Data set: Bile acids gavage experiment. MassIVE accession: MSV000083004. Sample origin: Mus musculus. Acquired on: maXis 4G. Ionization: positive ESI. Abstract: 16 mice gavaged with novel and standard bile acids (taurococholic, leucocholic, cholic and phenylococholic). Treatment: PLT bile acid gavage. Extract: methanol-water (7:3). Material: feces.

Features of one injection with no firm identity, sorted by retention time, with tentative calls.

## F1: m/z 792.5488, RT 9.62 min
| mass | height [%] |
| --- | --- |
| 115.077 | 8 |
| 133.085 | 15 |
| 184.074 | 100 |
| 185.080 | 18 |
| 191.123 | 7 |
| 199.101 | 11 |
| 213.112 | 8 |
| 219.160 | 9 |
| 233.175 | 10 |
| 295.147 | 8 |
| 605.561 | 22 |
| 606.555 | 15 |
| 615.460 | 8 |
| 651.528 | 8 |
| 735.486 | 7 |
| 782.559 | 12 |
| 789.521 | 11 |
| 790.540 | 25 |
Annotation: Peaks explained: 233.175 C12H25O4+, 184.074 C5H15NO4P+. Best ion formula, uncertain: C45H79NO8P+.

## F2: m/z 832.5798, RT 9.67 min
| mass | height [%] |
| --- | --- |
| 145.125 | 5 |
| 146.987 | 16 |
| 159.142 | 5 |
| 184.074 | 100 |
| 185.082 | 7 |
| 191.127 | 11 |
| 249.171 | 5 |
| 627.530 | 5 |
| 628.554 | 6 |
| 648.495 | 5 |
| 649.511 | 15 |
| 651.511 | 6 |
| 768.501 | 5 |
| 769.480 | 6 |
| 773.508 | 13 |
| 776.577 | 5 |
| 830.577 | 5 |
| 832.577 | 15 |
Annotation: Assigned ions: 773.508 C45H74O8P+, 191.127 C9H19O4+, 185.082 C9H13O4+, 184.074 C5H15NO4P+. Likely formula C48H82NO8P ([M+H]+, ion C48H83NO8P+). Class: Glycerophospholipids.

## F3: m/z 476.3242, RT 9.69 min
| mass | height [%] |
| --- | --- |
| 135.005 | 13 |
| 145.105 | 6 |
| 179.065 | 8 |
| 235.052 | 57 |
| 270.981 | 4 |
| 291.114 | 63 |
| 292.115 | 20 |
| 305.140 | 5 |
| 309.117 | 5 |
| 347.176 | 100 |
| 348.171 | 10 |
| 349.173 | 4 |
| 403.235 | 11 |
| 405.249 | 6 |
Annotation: Assigned ions: 348.171 C19H27NO3P+, 347.176 C20H28O3P+, 291.114 C16H20O3P+, 235.052 C12H12O3P+. [M+NH4]+ of C28H43O3P; best candidate, uncertain: bis(2,4-ditert-butylphenyl) hydrogen phosphite, CC(C)(C)c1ccc(OP(O)Oc2ccc(C(C)(C)C)cc2C(C)(C)C)c(C(C)(C)C)c1.
Ranked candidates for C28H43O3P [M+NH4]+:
54% bis(2,4-ditert-butylphenyl) hydrogen phosphite, CC(C)(C)c1ccc(OP(O)Oc2ccc(C(C)(C)C)cc2C(C)(C)C)c(C(C)(C)C)c1
46% something else

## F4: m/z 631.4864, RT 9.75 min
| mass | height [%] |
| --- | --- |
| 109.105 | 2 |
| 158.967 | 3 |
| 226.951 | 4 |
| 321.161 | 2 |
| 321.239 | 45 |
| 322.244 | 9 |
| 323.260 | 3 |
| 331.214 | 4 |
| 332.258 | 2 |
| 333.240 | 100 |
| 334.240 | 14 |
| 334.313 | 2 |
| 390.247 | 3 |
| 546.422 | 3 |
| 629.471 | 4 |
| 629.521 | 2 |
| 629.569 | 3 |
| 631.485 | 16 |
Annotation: Likely formula C37H68O6 ([M+Na]+, ion C37H68NaO6+).
Ranked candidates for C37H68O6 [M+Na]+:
35% CCCCCCC(O)CC=CCCCCCCCC(=O)OCOC(=O)CCCCCCCC=CCC(O)CCCCCC
6% CCCCCC=CCC(O)CCCCCCCCC(=O)OCOC(=O)CCCCCCCCC(O)CC=CCCCCC
59% something else

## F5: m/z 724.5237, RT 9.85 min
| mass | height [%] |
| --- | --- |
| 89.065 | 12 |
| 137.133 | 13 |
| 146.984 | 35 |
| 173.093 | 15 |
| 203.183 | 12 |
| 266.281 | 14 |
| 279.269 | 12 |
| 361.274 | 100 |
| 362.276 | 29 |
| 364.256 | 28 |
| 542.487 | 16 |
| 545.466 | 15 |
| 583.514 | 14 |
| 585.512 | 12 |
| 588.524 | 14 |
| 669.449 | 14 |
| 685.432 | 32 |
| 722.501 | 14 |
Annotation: Precursor loses C2H8NO4P to 583.514. Assigned ions: 583.514 C39H67O3+, 361.274 C23H37O3+, 279.269 C19H35O+, 146.984 C4H4O4P+, 137.133 C10H17+. The ion is C41H75NO7P+.

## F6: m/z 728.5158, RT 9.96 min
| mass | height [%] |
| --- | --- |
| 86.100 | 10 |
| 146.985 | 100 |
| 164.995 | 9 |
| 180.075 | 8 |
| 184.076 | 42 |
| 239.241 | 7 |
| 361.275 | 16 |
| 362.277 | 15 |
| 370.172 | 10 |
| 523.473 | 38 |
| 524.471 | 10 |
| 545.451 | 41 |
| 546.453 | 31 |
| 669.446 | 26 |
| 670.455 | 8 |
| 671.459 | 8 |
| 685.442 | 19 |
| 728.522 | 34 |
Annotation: Precursor loses C3H9N to 669.446. Peaks explained: 546.453 C32H61NNaO4+, 184.076 C12H10NO+, 146.985 C4H4O4P+. Best ion formula, uncertain: C38H76NNaO8P+.

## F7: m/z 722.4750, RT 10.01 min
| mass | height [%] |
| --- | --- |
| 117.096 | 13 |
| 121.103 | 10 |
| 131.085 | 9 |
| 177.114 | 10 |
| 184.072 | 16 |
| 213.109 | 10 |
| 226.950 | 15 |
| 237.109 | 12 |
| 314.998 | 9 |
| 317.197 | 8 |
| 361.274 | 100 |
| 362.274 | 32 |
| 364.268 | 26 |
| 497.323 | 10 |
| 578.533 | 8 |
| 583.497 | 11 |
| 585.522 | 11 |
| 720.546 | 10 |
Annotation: Small ions: 131.085 C10H11+, 121.103 C9H13+. No formula scored well. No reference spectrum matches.

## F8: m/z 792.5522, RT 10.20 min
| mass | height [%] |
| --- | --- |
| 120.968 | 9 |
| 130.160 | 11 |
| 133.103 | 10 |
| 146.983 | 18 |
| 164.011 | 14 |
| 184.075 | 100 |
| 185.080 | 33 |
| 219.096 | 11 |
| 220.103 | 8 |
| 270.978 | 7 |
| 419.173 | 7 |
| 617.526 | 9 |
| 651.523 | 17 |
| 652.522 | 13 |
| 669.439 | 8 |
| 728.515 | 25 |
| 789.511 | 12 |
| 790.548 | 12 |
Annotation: Assigned ions: 164.011 C4H7NO4P+, 130.160 C8H20N+, 120.968 C2H2O4P+. Best ion formula, uncertain: C45H79NO8P+.

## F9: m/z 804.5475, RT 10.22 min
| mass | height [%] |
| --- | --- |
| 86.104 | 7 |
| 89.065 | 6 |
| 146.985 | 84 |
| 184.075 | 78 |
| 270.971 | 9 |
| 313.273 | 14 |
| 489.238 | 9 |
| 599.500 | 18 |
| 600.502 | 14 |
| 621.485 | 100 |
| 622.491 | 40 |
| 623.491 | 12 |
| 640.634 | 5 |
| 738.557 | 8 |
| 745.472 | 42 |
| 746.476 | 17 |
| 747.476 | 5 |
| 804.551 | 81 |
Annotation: Fragments: 489.238 C25H39NaO6P+, 313.273 C19H37O3+, 146.985 C4H4O4P+. Likely formula C44H80NO8P ([M+Na]+, ion C44H80NNaO8P+).

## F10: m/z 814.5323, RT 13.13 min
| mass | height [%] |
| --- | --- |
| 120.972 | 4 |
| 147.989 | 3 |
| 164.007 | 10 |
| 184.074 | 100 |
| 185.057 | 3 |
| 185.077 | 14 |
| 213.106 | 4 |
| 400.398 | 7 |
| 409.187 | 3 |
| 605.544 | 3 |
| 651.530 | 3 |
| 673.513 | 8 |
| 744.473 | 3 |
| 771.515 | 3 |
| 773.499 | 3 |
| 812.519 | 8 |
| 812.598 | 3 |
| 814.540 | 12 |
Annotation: The ion is C45H78NNaO8P+. A better scan would help confirm this.

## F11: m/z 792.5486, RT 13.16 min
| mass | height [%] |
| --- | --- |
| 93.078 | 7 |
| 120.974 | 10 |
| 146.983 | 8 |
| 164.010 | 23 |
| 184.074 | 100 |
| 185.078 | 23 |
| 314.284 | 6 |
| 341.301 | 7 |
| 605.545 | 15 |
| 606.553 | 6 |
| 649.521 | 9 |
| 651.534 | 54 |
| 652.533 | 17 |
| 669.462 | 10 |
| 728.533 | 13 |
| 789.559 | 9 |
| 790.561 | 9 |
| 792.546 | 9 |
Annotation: Precursor loses C2H8NO4P to 651.534. Fragment formulas: 728.533 C44H75NO5P+, 184.074 C5H15NO4P+, 164.010 C4H7NO4P+. Best ion formula, uncertain: C45H79NO8P+.

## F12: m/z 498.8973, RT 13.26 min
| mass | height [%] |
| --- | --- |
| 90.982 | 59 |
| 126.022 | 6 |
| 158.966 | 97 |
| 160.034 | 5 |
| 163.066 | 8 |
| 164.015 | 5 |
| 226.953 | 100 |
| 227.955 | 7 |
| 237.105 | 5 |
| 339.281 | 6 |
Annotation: Likely inorganic or metal-containing ion. A better scan would help confirm this.

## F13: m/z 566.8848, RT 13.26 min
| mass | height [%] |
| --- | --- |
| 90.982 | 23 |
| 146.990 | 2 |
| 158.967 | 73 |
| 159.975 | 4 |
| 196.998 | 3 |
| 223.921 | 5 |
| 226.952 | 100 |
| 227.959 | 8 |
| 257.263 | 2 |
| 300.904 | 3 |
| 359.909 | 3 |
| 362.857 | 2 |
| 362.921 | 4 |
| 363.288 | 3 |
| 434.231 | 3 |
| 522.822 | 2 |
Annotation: Likely inorganic or metal-containing ion.

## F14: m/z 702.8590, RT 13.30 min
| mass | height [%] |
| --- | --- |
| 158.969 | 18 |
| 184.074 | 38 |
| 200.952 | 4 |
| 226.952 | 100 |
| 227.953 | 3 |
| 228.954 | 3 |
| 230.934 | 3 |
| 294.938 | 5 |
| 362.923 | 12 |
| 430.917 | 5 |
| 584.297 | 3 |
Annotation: Likely salt cluster ion: C10H6O16F6Na9+. A better scan would help confirm this.

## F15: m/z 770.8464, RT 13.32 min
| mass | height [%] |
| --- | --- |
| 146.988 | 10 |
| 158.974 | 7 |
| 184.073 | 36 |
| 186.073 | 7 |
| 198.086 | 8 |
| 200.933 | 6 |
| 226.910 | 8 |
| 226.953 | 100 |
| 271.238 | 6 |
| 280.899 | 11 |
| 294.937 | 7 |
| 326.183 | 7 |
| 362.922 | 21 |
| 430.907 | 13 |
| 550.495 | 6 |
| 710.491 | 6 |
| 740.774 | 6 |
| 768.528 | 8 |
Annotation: Likely salt cluster ion: C11H7O18F6Na10+. A better scan would help confirm this.
